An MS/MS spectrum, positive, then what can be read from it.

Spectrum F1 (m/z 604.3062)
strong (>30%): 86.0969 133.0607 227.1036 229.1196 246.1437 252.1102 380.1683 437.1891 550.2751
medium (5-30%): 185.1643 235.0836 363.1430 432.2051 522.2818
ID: Mass differences fit 3 H2O to 550.2751. Small ions: 86.0969 C5H12N+. Often a marker: 86.0969 (leucine or isoleucine immonium); isomers are possible. RT = 212 s

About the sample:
Source given for the study: food metagenome
MS platform: maXis
Preparation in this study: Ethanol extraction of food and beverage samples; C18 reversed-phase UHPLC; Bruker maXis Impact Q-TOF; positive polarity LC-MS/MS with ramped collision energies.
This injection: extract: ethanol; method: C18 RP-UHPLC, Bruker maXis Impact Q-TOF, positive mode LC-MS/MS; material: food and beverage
Title: Global Foodomics dataset 3500
MassIVE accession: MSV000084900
